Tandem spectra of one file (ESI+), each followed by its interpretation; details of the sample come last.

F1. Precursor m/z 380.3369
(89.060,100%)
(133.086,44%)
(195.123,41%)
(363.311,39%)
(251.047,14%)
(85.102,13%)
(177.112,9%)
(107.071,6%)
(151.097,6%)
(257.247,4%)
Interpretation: [M+NH4]+ of C20H42O5; probably 3,6,9,12-Tetraoxatetracosan-1-ol, CCCCCCCCCCCCOCCOCCOCCOCCO or a near isomer. Likely class: Organooxygen compounds. Confidence 0.83. RT 654 s.
Ranked candidates for C20H42O5 [M+NH4]+: 3,6,9,12-Tetraoxatetracosan-1-ol, CCCCCCCCCCCCOCCOCCOCCOCCO (83%); 2-[2-[2-[2-(3-methylundecoxy)ethoxy]ethoxy]ethoxy]ethanol, CCCCCCCCC(C)CCOCCOCCOCCOCCO (6%); none of these (11%)
Peaks: 85.102 C6H13+; 107.071 C4H11O3+; 151.097 C6H15O4+; 195.123 C8H19O5+ (C12H27N lost); 363.311 C20H43O5+ (NH3 lost)

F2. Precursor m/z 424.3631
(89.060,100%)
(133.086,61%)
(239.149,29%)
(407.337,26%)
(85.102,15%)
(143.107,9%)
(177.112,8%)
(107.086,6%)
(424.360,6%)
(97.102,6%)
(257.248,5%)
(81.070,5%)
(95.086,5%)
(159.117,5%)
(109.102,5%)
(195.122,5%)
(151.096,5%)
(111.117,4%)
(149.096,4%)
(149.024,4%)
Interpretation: [M+NH4]+ of C22H46O6; probably Laureth-5, CCCCCCCCCCCCOCCOCCOCCOCCOCCO or a near isomer. Likely class: Organooxygen compounds. Confidence 0.79. RT 654 s.
Ranked candidates for C22H46O6 [M+NH4]+: Laureth-5, CCCCCCCCCCCCOCCOCCOCCOCCOCCO (79%); none of these (21%)
Peaks: 81.070 C6H9+; 85.102 C6H13+; 95.086 C7H11+; 97.102 C7H13+; 107.086 C8H11+; 109.102 C8H13+; 111.117 C8H15+; 143.107 C8H15O2+; 149.096 C10H13O+; 151.096 C6H15O4+; 159.117 C12H15+; 407.337 C22H47O6+ (NH3 lost); 424.360 precursor

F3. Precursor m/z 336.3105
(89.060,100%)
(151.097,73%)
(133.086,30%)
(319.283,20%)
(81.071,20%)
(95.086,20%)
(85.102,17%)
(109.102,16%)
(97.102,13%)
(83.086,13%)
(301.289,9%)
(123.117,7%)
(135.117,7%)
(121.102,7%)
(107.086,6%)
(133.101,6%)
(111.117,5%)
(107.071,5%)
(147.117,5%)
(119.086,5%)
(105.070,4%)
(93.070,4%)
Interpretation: Tentatively Triethylene Glycol Monododecyl Ether, CCCCCCCCCCCCOCCOCCOCCO or a related isomer (C18H38O4, [M+NH4]+). Likely class: Organooxygen compounds. Confidence 0.68. RT 655 s.
Ranked candidates for C18H38O4 [M+NH4]+: Triethylene Glycol Monododecyl Ether, CCCCCCCCCCCCOCCOCCOCCO (68%); 2-[2-[2-(10-methylundecoxy)ethoxy]ethoxy]ethanol, CC(C)CCCCCCCCCOCCOCCOCCO (6%); 2-[2-[2-(3-methylundecoxy)ethoxy]ethoxy]ethanol, CCCCCCCCC(C)CCOCCOCCOCCO (5%); 2-[2-[2-(9-methylundecoxy)ethoxy]ethoxy]ethanol, CCC(C)CCCCCCCCOCCOCCOCCO (4%); 2-[2-[2-(5-methylundecoxy)ethoxy]ethoxy]ethanol, CCCCCCC(C)CCCCOCCOCCOCCO (3%); none of these (14%)
Peaks: 81.071 C6H9+; 83.086 C6H11+; 85.102 C6H13+; 93.070 C7H9+; 95.086 C7H11+; 97.102 C7H13+; 105.070 C8H9+; 107.071 C4H11O3+; 107.086 C8H11+; 109.102 C8H13+; 111.117 C8H15+; 119.086 C9H11+; 121.102 C9H13+; 123.117 C9H15+; 135.117 C10H15+; 147.117 C11H15+ (C7H27NO4 lost); 151.097 C6H15O4+ (C12H27N lost)

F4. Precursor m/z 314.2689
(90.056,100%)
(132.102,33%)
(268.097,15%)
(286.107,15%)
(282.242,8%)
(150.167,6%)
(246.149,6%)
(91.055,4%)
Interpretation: Likely formula C18H35NO3 ([M+H]+, ion C18H36NO3+). Likely class: Carboxylic acids and derivatives. Confidence 0.96. RT 659 s.
Ranked candidates for C18H35NO3 [M+H]+: 2-(pentadecanoylamino)propanoic acid, CCCCCCCCCCCCCCC(=O)NC(C)C(=O)O (13%); none of these (87%)
Peaks: 90.056 C3H8NO2+; 91.055 C7H7+; 132.102 C6H14NO2+ (C12H22O lost)

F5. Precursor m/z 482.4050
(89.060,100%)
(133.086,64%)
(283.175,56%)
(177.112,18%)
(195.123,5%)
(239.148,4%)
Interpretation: Likely formula C25H52O7 ([M+NH4]+, ion C25H56NO7+). Likely class: Organooxygen compounds. Confidence 0.89. RT 661 s.
Ranked candidates for C25H52O7 [M+NH4]+: CCCCCCCCCCCCCOCCOCCOCCOCCOCCOCCO (27%); CCCCCCCCCCCC(C)OCCOCCOCCOCCOCCOCCO (in silico) (8%); none of these (65%)
Peaks: 195.123 C8H19O5+

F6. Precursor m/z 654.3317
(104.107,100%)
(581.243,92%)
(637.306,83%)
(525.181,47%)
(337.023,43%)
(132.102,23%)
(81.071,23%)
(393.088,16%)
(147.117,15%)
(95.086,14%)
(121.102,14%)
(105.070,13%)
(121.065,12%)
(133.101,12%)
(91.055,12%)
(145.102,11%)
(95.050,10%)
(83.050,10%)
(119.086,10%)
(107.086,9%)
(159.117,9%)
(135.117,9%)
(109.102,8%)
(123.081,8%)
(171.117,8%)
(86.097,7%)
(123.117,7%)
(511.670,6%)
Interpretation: Tentative composition C33H54NO8P2+. This scan alone may not settle the call. Confidence 0.76. RT 661 s.
Peaks: 81.071 C6H9+; 83.050 C5H7O+; 91.055 C7H7+; 95.050 C6H7O+; 95.086 C7H11+; 105.070 C8H9+; 107.086 C8H11+; 109.102 C8H13+; 119.086 C9H11+; 121.065 C8H9O+; 121.102 C9H13+; 123.081 C8H11O+; 123.117 C9H15+; 135.117 C10H15+; 147.117 C11H15+; 159.117 C12H15+; 171.117 C13H15+; 393.088 C15H23O8P2+; 525.181 C25H35O8P2+ (C8H19N lost); 581.243 C29H43O8P2+ (C4H11N lost); 637.306 C33H51O8P2+ (NH3 lost)

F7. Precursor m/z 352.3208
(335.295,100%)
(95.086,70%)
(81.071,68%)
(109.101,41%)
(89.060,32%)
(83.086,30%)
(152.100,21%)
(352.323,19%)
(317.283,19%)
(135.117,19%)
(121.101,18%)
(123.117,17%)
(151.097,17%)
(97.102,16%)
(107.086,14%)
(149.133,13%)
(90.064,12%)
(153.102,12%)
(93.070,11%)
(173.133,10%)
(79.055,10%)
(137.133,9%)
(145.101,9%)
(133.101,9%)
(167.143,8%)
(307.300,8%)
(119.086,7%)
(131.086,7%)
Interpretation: A weak lead: FA 22:3, C22H38O2, [M+NH4]+. Confidence 0.54. RT 661 s.
Peaks: 79.055 C6H7+; 81.071 C6H9+; 83.086 C6H11+; 93.070 C7H9+; 95.086 C7H11+; 97.102 C7H13+; 107.086 C8H11+; 109.101 C8H13+; 119.086 C9H11+; 121.101 C9H13+; 123.117 C9H15+; 131.086 C10H11+; 135.117 C10H15+; 137.133 C10H17+; 149.133 C11H17+; 167.143 C11H19O+ (C11H23NO lost); 173.133 C13H17+ (C9H25NO2 lost); 307.300 C21H39O+ (CH3NO lost); 335.295 C22H39O2+ (NH3 lost); 352.323 precursor

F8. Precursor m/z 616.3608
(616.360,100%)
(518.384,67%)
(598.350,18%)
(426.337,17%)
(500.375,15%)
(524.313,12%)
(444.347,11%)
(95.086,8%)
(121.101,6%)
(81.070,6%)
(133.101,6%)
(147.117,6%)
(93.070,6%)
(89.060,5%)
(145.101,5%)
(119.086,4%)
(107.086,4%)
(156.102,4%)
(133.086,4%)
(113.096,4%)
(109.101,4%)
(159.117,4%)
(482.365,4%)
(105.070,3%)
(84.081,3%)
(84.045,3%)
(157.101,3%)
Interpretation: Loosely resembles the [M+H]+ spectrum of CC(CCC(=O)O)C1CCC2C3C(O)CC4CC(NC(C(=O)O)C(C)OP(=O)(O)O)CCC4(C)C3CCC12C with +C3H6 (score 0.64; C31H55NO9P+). Fragments with one fitting formula: 159.117 C12H15+, 121.101 C9H13+, 119.086 C9H11+, 113.096 C7H13O+, 109.101 C8H13+, 107.086 C8H11+, 105.070 C8H9+, 95.086 C7H11+, 93.070 C7H9+, 89.060 C4H9O2+, 81.070 C6H9+. RT 662 s.

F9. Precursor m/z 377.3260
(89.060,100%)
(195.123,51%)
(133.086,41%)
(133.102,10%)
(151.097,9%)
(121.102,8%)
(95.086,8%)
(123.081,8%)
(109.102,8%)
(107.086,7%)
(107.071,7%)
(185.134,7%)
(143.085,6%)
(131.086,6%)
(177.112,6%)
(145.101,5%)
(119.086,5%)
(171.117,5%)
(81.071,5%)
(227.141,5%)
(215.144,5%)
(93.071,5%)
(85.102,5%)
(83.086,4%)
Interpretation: Tentatively 2-[2-[2-(2-tridecoxyethoxy)ethoxy]ethoxy]ethanol, CCCCCCCCCCCCCOCCOCCOCCOCCO or a related isomer (C21H44O5, [M+H]+). Likely class: Organooxygen compounds. Confidence 0.59. RT 663 s.
Ranked candidates for C21H44O5 [M+H]+: 2-[2-[2-(2-tridecoxyethoxy)ethoxy]ethoxy]ethanol, CCCCCCCCCCCCCOCCOCCOCCOCCO (59%); none of these (41%)
Peaks: 81.071 C6H9+; 83.086 C6H11+; 85.102 C6H13+; 93.071 C7H9+; 95.086 C7H11+; 107.071 C4H11O3+; 107.086 C8H11+; 109.102 C8H13+; 119.086 C9H11+; 121.102 C9H13+; 123.081 C8H11O+; 131.086 C10H11+; 151.097 C6H15O4+; 195.123 C8H19O5+ (C13H26 lost)

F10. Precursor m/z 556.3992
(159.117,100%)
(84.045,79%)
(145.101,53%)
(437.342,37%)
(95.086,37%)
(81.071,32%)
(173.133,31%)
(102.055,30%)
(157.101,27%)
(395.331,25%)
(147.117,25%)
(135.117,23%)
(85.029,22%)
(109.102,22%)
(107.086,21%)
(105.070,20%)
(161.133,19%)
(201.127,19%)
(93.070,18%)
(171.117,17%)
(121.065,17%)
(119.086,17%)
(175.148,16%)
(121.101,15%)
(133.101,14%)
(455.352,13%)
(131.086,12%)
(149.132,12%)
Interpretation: Likely formula C34H53NO5 ([M+H]+, ion C34H54NO5+). Confidence 0.86. RT 666 s.
Peaks: 81.071 C6H9+; 84.045 C4H6NO+; 85.029 C4H5O2+; 93.070 C7H9+; 95.086 C7H11+; 102.055 C4H8NO2+; 105.070 C8H9+; 107.086 C8H11+; 109.102 C8H13+; 119.086 C9H11+; 121.065 C8H9O+; 121.101 C9H13+; 131.086 C10H11+; 135.117 C10H15+; 147.117 C11H15+; 149.132 C11H17+; 157.101 C12H13+; 159.117 C12H15+; 161.133 C12H17+; 171.117 C13H15+; 173.133 C13H17+; 175.148 C13H19+; 201.127 C14H17O+; 395.331 C28H43O+ (C6H11NO4 lost); 437.342 C30H45O2+ (C4H9NO3 lost)

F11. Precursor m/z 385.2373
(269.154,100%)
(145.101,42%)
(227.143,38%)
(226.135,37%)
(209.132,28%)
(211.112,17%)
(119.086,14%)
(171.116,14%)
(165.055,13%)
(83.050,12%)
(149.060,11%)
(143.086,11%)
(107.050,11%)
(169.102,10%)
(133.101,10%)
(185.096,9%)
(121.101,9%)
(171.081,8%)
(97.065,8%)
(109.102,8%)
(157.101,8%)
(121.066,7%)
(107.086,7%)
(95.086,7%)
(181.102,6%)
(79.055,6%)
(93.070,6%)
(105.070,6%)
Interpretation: Likely formula C24H32O4 ([M+H]+, ion C24H33O4+). Confidence 0.78. RT 666 s.
Ranked candidates for C24H32O4 [M+H]+: Etynodiol diacetate, C#CC1(OC(C)=O)CCC2C3CCC4=CC(OC(C)=O)CCC4C3CCC21C (14%); Megestrol acetate, CC(=O)OC1(C(C)=O)CCC2C3C=C(C)C4=CC(=O)CCC4(C)C3CCC21C (9%); none of these (77%)
Peaks: 79.055 C6H7+; 83.050 C5H7O+; 93.070 C7H9+; 95.086 C7H11+; 97.065 C6H9O+; 105.070 C8H9+; 107.050 C7H7O+; 107.086 C8H11+; 109.102 C8H13+; 119.086 C9H11+; 121.066 C8H9O+; 121.101 C9H13+; 143.086 C11H11+; 149.060 C9H9O2+; 157.101 C12H13+; 165.055 C9H9O3+; 169.102 C13H13+; 171.081 C12H11O+; 171.116 C13H15+; 181.102 C14H13+; 185.096 C13H13O+; 209.132 C16H17+ (C8H16O4 lost); 211.112 C15H15O+ (C9H18O3 lost); 226.135 C16H18O+•; 227.143 C16H19O+ (C8H14O3 lost); 269.154 C18H21O2+ (C6H12O2 lost)

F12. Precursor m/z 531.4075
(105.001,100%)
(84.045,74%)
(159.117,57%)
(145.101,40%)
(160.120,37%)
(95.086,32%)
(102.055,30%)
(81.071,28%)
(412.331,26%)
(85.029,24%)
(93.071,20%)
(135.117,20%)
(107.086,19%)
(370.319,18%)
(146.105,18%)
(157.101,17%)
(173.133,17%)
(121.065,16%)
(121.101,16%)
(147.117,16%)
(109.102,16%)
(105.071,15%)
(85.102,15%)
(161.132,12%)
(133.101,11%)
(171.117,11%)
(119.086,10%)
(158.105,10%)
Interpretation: Tentatively CCCCCCCCCCCCOC(=O)CCSCCC(=O)OCCCCCCC(O)CCCCC or a related isomer (C30H58O5S, [M+H]+). This scan alone may not settle the call. Confidence 0.63. RT 670 s.
Ranked candidates for C30H58O5S [M+H]+: Didodecyl 3,3'-sulphinylbispropionate, CCCCCCCCCCCCOC(=O)CC[S+]([O-])CCC(=O)OCCCCCCCCCCCC (26%); CCCCCCCCCCCCOC(=O)CCSCCC(=O)OCCCCCCC(O)CCCCC (3%); none of these (71%)
Peaks: 81.071 C6H9+; 85.029 C4H5O2+; 85.102 C6H13+; 93.071 C7H9+; 95.086 C7H11+; 105.001 C3H5O2S+; 105.071 C8H9+; 107.086 C8H11+; 109.102 C8H13+; 119.086 C9H11+; 121.065 C8H9O+; 121.101 C9H13+; 135.117 C10H15+; 147.117 C11H15+; 157.101 C12H13+; 159.117 C12H15+; 161.132 C12H17+; 171.117 C13H15+; 173.133 C13H17+

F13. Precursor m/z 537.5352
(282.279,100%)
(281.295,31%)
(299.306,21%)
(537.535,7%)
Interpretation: Ion formula C34H69N2O2+; adduct and structure open. RT 672 s.

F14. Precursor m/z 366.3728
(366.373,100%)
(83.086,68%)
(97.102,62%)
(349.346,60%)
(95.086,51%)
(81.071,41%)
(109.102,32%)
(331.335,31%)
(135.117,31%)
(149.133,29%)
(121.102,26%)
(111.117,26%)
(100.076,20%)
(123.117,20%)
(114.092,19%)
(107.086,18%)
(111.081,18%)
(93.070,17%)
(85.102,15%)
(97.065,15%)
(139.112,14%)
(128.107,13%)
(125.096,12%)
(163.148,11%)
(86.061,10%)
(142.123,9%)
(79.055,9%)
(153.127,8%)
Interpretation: Likely formula C24H47NO ([M+H]+, ion C24H48NO+). Likely class: Fatty Acyls. Confidence 0.92. RT 674 s.
Peaks: 79.055 C6H7+; 81.071 C6H9+; 83.086 C6H11+; 85.102 C6H13+; 86.061 C4H8NO+; 93.070 C7H9+; 95.086 C7H11+; 97.065 C6H9O+; 97.102 C7H13+; 100.076 C5H10NO+; 107.086 C8H11+; 109.102 C8H13+; 111.081 C7H11O+; 111.117 C8H15+; 114.092 C6H12NO+; 121.102 C9H13+; 123.117 C9H15+; 125.096 C8H13O+; 128.107 C7H14NO+; 135.117 C10H15+; 139.112 C9H15O+; 142.123 C8H16NO+; 149.133 C11H17+; 153.127 C10H17O+; 163.148 C12H19+; 366.373 precursor

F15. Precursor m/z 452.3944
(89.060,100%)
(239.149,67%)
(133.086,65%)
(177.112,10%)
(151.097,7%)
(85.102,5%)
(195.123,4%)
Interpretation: [M+NH4]+ of C24H50O6; probably CCCCCCCCCCCCCCOCCOCCOCCOCCOCCO or a near isomer. Likely class: Organooxygen compounds. Confidence 0.75. RT 674 s.
Ranked candidates for C24H50O6 [M+NH4]+: CCCCCCCCCCCCCCOCCOCCOCCOCCOCCO (75%); none of these (25%)
Peaks: 85.102 C6H13+; 151.097 C6H15O4+; 195.123 C8H19O5+; 239.149 C10H23O6+

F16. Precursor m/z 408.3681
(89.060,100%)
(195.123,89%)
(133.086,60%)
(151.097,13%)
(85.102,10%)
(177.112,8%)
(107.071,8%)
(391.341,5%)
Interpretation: Tentatively 2-[2-[2-(2-tetradecoxyethoxy)ethoxy]ethoxy]ethanol, CCCCCCCCCCCCCCOCCOCCOCCOCCO or a related isomer (C22H46O5, [M+NH4]+). Likely class: Organooxygen compounds. Confidence 0.64. RT 675 s.
Ranked candidates for C22H46O5 [M+NH4]+: 2-[2-[2-(2-tetradecoxyethoxy)ethoxy]ethoxy]ethanol, CCCCCCCCCCCCCCOCCOCCOCCOCCO (64%); none of these (36%)
Peaks: 85.102 C6H13+; 107.071 C4H11O3+; 151.097 C6H15O4+; 195.123 C8H19O5+

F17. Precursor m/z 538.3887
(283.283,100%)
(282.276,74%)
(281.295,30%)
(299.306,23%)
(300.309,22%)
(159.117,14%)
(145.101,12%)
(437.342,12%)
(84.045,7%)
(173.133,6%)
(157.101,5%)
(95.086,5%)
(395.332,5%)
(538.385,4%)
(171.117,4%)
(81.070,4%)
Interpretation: Tentative composition C34H52NO4+. This scan alone may not settle the call. Some main peaks are unassigned, so the spectrum may be mixed. RT 677 s.

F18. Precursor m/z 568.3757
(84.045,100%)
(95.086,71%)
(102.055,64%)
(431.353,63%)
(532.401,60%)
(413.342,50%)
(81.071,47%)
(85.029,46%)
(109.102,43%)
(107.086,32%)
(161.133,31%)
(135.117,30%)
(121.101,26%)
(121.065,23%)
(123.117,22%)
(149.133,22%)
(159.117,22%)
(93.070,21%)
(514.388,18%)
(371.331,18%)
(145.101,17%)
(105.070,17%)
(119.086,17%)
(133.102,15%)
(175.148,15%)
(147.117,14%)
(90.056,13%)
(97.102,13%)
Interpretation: Formula candidates: C31H55NO6P+ 0.76. Top candidate: [M+H]+ of C31H54NO6P. If C31H55NO6P+: fragment formulas: 431.353 C28H47O3+, 413.342 C28H45O2+, 371.331 C26H43O+, 175.148 C13H19+, 161.133 C12H17+, 159.117 C12H15+, 149.133 C11H17+, 147.117 C11H15+, 135.117 C10H15+, 123.117 C9H15+, 121.101 C9H13+, 121.065 C8H9O+, 119.086 C9H11+, 109.102 C8H13+, 107.086 C8H11+, 105.070 C8H9+, 102.055 C4H8NO2+, 97.102 C7H13+, 95.086 C7H11+, 93.070 C7H9+, 90.056 C3H8NO2+, 85.029 C4H5O2+, 84.045 C4H6NO+, 81.071 C6H9+. RT 677 s.

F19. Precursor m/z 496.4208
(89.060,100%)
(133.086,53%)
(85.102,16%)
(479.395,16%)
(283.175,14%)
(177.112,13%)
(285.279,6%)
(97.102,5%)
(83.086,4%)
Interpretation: Tentatively 3,6,9,12,15,18-Hexaoxadotriacontan-1-ol, CCCCCCCCCCCCCCOCCOCCOCCOCCOCCOCCO or a related isomer (C26H54O7, [M+NH4]+). Likely class: Organooxygen compounds. Confidence 0.59. RT 677 s.
Ranked candidates for C26H54O7 [M+NH4]+: 3,6,9,12,15,18-Hexaoxadotriacontan-1-ol, CCCCCCCCCCCCCCOCCOCCOCCOCCOCCOCCO (59%); none of these (41%)
Peaks: 83.086 C6H11+; 85.102 C6H13+; 97.102 C7H13+; 283.175 C12H27O7+; 479.395 C26H55O7+ (NH3 lost)

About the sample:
Source given for the study: environmental samples
Acquired on: Q Exactive
Study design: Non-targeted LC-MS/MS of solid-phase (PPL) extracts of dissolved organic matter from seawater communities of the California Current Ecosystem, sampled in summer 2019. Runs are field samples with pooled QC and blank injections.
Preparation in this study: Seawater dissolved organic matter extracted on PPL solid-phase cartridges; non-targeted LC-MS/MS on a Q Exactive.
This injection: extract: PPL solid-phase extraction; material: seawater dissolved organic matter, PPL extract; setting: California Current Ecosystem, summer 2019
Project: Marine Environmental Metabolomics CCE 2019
